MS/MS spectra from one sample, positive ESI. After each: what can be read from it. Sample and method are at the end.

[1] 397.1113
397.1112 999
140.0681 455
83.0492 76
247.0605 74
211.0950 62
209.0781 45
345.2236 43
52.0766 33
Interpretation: Best ion formula, uncertain: C16H22NaO10+. This scan alone may not settle the call. Observed at 42 s.

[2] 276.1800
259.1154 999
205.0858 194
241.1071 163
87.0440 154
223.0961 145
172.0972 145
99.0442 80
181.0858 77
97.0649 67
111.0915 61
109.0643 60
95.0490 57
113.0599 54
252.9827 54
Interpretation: Best ion formula, uncertain: C13H26NO5+. This ion alone may not settle the call. Some main peaks are unassigned, so the spectrum may be mixed. Observed at 43 s.

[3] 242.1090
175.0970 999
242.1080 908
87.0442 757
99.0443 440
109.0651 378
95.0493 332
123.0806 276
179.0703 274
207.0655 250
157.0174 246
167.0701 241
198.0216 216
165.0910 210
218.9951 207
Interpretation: Formula: undetermined. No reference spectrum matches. Observed at 43 s.

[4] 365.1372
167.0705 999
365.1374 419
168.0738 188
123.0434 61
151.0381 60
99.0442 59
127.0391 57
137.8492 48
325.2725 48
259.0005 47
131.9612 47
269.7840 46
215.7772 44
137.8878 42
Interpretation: Best ion formula, uncertain: C20H22NaO5+. This ion alone may not settle the call. Estimated probability 0.78. Observed at 43 s.
Annotated peaks: 99.0442 C5H7O2+ | 123.0434 C7H7O2+ | 127.0391 C6H7O3+ | 151.0381 C8H7O3+ | 167.0705 C9H11O3+ | 365.1374 C20H22NaO5+ precursor

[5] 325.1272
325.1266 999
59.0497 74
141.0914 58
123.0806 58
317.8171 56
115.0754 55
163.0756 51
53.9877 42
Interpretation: Best ion formula, uncertain: C14H22NaO7+. This scan alone may not settle the call. Estimated probability 0.72. Observed at 44 s.
Annotated peaks: 59.0497 C3H7O+ | 115.0754 C6H11O2+ | 141.0914 C8H13O2+ | 163.0756 C10H11O2+ | 325.1266 C14H22NaO7+ precursor

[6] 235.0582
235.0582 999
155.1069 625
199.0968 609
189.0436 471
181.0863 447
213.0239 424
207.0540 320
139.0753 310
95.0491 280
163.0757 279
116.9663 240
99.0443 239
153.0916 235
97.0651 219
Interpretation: Best ion formula, uncertain: C10H12NaO5+. This ion alone may not settle the call. Some main peaks are unassigned, so the spectrum may be mixed. Observed at 44 s.

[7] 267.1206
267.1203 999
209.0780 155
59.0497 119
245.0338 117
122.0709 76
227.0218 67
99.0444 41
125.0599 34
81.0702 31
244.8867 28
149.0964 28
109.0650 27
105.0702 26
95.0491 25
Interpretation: Likely formula C12H20O5 ([M+Na]+, ion C12H20NaO5+). This scan alone may not settle the call. Estimated probability 0.73. Observed at 45 s.
Annotated peaks: 59.0497 C3H7O+ | 81.0702 C6H9+ | 95.0491 C6H7O+ | 99.0444 C5H7O2+ | 105.0702 C8H9+ | 109.0650 C7H9O+ | 125.0599 C7H9O2+ | 149.0964 C10H13O+ | 209.0780 C9H14NaO4+ (C3H6O lost) | 267.1203 C12H20NaO5+ precursor

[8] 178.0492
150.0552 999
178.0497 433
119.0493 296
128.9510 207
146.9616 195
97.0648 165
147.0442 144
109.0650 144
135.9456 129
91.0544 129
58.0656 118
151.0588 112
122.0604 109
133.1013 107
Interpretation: Best ion formula, uncertain: C9H8NO3+. Estimated probability 0.62. Observed at 47 s.
Annotated peaks: 91.0544 C7H7+ (C2HNO3 lost) | 119.0493 C8H7O+ (CHNO2 lost) | 122.0604 C7H8NO+ (C2O2 lost) | 150.0552 C8H8NO2+ (CO lost) | 178.0497 C9H8NO3+ precursor

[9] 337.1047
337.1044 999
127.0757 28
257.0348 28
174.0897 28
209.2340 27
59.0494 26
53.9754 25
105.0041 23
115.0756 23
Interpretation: Best ion formula, uncertain: C18H18NaO5+. This scan alone may not settle the call. Estimated probability 0.70. Observed at 48 s.
Annotated peaks: 59.0494 C3H7O+ | 115.0756 C6H11O2+ | 127.0757 C7H11O2+ | 337.1044 C18H18NaO5+ precursor

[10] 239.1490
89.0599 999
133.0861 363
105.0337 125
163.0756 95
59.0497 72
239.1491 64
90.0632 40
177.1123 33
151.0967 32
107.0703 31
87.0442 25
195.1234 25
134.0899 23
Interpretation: [M+H]+ of C10H22O6; probably pentaethylene glycol, OCCOCCOCCOCCOCCO or a near isomer. Estimated probability 0.73. Observed at 49 s.
Annotated peaks: 59.0497 C3H7O+ | 89.0599 C4H9O2+ | 105.0337 C7H5O+ | 133.0861 C6H13O3+ | 239.1491 C10H23O6+ precursor
Candidates for C10H22O6 [M+H]+, with the chance of each: 0.45 pentaethylene glycol, OCCOCCOCCOCCOCCO | 0.55 something else

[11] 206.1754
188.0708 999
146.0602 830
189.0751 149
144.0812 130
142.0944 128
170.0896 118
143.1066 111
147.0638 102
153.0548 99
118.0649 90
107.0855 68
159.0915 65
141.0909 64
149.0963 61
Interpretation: Best ion formula, uncertain: C10H24NO3+. This scan alone may not settle the call. Some main peaks are unassigned, so the spectrum may be mixed. Observed at 49 s.

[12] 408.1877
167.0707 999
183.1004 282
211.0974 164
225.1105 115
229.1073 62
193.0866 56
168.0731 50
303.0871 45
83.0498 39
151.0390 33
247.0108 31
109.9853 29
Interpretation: Tentatively COc1cc(CC(O)CO)cc(OC)c1OC1OC(CO)C(O)C(O)C1O or a related isomer (C17H26O10, [M+NH4]+). Estimated probability 0.50. Observed at 50 s.
Annotated peaks: 167.0707 C9H11O3+ | 193.0866 C11H13O3+ | 211.0974 C11H15O4+ | 229.1073 C11H17O5+
Candidates for C17H26O10 [M+NH4]+, with the chance of each: 0.50 COc1cc(CC(O)CO)cc(OC)c1OC1OC(CO)C(O)C(O)C1O | 0.10 Todatriol glucoside, COc1cc(CC(O)COC2OC(CO)C(O)C(O)C2O)cc(O)c1OC | 0.06 COc1cc(CC(O)COC2OC(CO)C(O)C(O)C2O)cc(OC)c1O | 0.34 something else

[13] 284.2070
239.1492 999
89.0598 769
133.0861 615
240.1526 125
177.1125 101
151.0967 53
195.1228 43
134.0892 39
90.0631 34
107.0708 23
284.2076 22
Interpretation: [M+NH4]+ of C12H26O6; best candidate, uncertain: 3,6,9,12,15-Pentaoxaheptadecan-1-ol, CCOCCOCCOCCOCCOCCO. Likely class: Organooxygen compounds. Estimated probability 0.55. Observed at 51 s.
Annotated peaks: 89.0598 C4H9O2+ | 133.0861 C6H13O3+ | 151.0967 C6H15O4+ | 195.1228 C8H19O5+ (C4H11NO lost) | 239.1492 C10H23O6+ (C2H7N lost) | 284.2076 C12H30NO6+ precursor
Candidates for C12H26O6 [M+NH4]+, with the chance of each: 0.55 3,6,9,12,15-Pentaoxaheptadecan-1-ol, CCOCCOCCOCCOCCOCCO | 0.45 something else

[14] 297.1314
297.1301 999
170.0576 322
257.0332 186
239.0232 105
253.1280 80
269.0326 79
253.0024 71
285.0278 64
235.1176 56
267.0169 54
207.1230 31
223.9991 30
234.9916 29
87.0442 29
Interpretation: Fragments with one fitting formula: 87.0442 C4H7O2+. Formula: undetermined. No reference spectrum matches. Observed at 51 s.

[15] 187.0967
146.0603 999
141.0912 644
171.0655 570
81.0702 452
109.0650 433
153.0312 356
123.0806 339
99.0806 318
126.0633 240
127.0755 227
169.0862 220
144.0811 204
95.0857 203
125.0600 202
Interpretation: Likely formula C9H14O4 ([M+H]+, ion C9H15O4+). Estimated probability 0.96. Observed at 51 s.
Annotated peaks: 81.0702 C6H9+ | 95.0857 C7H11+ (C2H4O4 lost) | 99.0806 C6H11O+ (C3H4O3 lost) | 109.0650 C7H9O+ (C2H6O3 lost) | 125.0600 C7H9O2+ (C2H6O2 lost) | 127.0755 C7H11O2+ (C2H4O2 lost) | 141.0912 C8H13O2+ (CH2O2 lost) | 169.0862 C9H13O3+ (H2O lost) | 171.0655 C8H11O4+ (CH4 lost)

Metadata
Species: Homo sapiens
MS platform: Q Exactive
Extract: ethanol-water (9:1)
Method: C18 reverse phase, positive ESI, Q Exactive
Material: arm skin swab
Time: day 14
